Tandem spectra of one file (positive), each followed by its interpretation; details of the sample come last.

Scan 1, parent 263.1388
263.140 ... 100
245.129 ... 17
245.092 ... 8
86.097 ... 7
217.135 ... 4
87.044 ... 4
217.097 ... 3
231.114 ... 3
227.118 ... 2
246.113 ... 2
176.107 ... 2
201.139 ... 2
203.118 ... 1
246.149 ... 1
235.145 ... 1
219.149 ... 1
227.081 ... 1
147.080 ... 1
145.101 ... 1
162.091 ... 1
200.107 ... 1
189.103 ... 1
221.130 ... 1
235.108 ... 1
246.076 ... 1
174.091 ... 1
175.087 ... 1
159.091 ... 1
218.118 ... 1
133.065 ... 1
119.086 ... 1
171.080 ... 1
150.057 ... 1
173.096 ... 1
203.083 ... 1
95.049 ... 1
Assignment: Low-mass fragments fit 87.044 C4H7O2+, 86.097 C5H12N+. RT = 2.6 min

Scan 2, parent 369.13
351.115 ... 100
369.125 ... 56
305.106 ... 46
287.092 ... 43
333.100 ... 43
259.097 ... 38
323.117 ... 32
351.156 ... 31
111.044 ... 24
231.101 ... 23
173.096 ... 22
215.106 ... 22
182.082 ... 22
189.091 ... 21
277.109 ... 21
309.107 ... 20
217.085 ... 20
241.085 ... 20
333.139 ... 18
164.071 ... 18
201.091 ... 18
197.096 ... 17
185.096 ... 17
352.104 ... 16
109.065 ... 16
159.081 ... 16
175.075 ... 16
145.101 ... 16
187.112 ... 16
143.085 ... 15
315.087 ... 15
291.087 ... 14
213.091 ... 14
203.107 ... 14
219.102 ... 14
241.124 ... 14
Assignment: Low-mass fragments fit 143.085 C11H11+, 111.044 C6H7O2+, 109.065 C7H9O+. RT = 2.7 min

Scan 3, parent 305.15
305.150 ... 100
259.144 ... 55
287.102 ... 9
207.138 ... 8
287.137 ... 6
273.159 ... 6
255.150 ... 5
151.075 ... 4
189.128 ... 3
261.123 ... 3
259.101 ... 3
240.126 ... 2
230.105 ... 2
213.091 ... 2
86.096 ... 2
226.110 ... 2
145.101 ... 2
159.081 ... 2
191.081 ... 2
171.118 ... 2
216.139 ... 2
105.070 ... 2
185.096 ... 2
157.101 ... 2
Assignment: No confident match or formula. RT = 2.6 min

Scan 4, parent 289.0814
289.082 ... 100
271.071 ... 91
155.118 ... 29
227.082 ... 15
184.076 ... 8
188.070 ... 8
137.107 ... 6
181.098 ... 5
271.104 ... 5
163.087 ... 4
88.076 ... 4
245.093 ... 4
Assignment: Low-mass fragments fit 137.107 C8H13N2+. RT = 2.6 min

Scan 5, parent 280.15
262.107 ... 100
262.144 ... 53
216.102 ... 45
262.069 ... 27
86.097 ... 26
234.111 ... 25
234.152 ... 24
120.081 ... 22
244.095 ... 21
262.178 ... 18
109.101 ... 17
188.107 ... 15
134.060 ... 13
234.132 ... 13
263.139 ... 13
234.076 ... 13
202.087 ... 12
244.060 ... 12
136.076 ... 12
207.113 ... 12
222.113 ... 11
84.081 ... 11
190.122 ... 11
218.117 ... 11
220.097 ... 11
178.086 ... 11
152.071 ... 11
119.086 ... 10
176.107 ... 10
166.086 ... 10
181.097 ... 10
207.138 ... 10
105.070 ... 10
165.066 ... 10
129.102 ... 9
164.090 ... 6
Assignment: Low-mass fragments fit 129.102 C6H13N2O+, 120.081 C8H10N+, 109.101 C8H13+, 86.097 C5H12N+, 84.081 C5H10N+. RT = 2.6 min

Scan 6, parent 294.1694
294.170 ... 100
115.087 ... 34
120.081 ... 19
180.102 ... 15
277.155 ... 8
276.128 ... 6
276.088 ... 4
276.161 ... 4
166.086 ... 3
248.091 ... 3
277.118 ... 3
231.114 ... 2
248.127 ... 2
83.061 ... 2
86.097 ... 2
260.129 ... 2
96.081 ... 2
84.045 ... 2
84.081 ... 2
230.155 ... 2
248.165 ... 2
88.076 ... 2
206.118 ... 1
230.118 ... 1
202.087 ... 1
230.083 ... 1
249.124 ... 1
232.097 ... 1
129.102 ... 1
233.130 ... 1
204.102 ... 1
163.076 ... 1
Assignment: Low-mass fragments fit 120.081 C8H10N+, 115.087 C5H11N2O+, 96.081 C6H10N+, 86.097 C5H12N+, 84.081 C5H10N+, 84.045 C4H6NO+, 83.061 C4H7N2+. RT = 2.5 min

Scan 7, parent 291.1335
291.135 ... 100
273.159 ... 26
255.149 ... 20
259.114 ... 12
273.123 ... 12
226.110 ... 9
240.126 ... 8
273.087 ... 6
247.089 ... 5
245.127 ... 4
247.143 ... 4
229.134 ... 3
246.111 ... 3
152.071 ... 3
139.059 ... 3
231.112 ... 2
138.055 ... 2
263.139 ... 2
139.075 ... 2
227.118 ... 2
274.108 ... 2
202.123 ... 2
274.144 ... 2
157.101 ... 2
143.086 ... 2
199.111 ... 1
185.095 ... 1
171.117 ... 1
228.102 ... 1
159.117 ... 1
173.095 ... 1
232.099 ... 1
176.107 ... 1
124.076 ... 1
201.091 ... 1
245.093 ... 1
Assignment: Low-mass fragments fit 152.071 C8H10NO2+, 143.086 C11H11+, 138.055 C7H8NO2+. RT = 2.6 min

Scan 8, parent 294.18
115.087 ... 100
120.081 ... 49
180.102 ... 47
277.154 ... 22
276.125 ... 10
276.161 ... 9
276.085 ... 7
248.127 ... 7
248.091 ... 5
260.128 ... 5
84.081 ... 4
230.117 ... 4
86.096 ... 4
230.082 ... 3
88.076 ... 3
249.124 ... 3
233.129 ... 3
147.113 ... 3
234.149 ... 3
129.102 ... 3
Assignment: Low-mass fragments fit 120.081 C8H10N+, 115.087 C5H11N2O+. RT = 2.6 min

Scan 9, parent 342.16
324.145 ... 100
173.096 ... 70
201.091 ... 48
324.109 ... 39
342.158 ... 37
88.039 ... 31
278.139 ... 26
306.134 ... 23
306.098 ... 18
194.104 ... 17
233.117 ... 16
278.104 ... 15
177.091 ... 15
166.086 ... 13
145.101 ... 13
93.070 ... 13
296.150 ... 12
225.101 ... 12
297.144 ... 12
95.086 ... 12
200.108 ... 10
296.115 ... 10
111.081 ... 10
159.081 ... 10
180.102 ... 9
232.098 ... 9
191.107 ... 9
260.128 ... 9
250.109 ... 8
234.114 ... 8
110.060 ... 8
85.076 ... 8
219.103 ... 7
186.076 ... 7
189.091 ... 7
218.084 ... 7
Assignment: Likely calcium adduct ion: CaC16H27N2O2Na+. Confidence 0.65. RT = 2.6 min

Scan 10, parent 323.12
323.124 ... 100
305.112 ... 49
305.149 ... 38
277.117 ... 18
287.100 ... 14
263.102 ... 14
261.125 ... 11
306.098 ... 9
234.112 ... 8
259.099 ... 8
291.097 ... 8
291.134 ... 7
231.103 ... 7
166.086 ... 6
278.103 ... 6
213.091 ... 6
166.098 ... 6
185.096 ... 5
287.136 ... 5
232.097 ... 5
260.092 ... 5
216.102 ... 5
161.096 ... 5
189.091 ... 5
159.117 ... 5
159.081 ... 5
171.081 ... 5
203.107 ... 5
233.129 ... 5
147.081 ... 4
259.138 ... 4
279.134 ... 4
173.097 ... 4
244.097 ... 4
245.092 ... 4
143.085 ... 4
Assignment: Low-mass fragments fit 159.117 C12H15+, 143.085 C11H11+. RT = 2.6 min

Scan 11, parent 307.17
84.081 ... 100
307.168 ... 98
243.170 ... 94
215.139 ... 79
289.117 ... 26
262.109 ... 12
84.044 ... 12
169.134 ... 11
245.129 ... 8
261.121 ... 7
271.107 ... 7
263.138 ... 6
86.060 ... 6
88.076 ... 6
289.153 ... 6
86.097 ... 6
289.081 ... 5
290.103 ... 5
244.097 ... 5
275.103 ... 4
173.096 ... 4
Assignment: Low-mass fragments fit 169.134 C9H17N2O+, 88.076 C4H10NO+, 86.097 C5H12N+, 86.060 C4H8NO+, 84.081 C5H10N+, 84.044 C4H6NO+. RT = 2.5 min

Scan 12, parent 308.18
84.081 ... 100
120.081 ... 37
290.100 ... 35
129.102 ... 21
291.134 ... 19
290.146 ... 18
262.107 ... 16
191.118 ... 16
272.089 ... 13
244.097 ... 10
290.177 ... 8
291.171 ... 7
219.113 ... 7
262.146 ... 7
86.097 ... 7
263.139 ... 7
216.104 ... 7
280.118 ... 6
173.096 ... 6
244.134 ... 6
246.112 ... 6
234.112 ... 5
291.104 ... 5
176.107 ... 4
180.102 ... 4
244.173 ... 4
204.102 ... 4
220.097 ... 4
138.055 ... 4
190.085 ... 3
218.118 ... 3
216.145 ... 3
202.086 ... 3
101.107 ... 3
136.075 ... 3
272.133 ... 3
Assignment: Low-mass fragments fit 129.102 C6H13N2O+, 120.081 C8H10N+, 86.097 C5H12N+, 84.081 C5H10N+. RT = 2.6 min

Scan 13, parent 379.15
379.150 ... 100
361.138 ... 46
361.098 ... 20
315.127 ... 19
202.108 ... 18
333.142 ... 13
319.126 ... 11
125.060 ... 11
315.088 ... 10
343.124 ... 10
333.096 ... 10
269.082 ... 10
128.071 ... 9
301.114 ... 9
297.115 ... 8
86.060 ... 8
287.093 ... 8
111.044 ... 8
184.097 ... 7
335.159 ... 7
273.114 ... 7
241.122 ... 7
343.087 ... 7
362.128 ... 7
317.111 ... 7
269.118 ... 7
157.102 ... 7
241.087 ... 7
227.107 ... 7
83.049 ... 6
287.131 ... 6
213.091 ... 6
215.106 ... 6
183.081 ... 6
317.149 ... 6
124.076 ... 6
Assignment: Low-mass fragments fit 128.071 C6H10NO2+, 125.060 C7H9O2+, 111.044 C6H7O2+, 86.060 C4H8NO+, 83.049 C5H7O+. RT = 2.7 min

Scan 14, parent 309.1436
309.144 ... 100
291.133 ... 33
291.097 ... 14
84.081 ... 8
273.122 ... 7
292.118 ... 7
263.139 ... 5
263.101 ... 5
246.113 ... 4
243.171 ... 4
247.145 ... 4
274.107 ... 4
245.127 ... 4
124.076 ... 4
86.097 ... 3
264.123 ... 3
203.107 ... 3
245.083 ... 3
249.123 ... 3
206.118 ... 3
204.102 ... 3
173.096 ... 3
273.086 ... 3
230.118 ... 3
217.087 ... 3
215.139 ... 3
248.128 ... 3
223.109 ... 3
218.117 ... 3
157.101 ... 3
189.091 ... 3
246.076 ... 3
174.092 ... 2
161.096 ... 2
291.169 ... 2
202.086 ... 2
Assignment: Low-mass fragments fit 124.076 C7H10NO+, 86.097 C5H12N+, 84.081 C5H10N+. RT = 2.5 min

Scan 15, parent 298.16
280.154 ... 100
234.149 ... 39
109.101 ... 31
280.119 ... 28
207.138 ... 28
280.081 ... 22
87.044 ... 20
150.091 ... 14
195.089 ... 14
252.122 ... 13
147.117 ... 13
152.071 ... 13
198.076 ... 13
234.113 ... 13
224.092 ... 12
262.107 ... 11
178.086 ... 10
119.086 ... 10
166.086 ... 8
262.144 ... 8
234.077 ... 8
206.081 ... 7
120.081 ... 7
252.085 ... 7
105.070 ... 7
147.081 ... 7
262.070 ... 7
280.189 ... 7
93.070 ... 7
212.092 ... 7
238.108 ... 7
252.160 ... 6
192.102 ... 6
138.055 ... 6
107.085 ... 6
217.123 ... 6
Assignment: Low-mass fragments fit 152.071 C8H10NO2+, 150.091 C9H12NO+, 147.117 C11H15+, 138.055 C7H8NO2+, 120.081 C8H10N+, 119.086 C9H11+, 109.101 C8H13+, 107.085 C8H11+, 105.070 C8H9+, 93.070 C7H9+, 87.044 C4H7O2+. RT = 2.6 min

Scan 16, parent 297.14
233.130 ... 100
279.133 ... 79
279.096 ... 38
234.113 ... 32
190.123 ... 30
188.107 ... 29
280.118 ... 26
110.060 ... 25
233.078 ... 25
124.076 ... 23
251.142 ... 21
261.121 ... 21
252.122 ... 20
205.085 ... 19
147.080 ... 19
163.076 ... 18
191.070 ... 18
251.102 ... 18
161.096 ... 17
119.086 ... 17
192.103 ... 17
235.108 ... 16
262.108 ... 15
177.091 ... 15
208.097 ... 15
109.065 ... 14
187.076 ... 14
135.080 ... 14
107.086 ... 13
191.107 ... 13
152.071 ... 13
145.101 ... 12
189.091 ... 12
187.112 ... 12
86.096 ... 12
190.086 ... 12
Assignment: Likely calcium adduct ion: CaC9H27N3O3S+. Confidence 0.52. RT = 2.7 min

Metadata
Source given for the study: environmental samples
MS platform: Q Exactive
Extract: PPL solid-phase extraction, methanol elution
Material: seawater dissolved organic matter
Method: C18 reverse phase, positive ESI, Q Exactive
Latitude and longitude as deposited: 34.85 N, 121.45 W
Study: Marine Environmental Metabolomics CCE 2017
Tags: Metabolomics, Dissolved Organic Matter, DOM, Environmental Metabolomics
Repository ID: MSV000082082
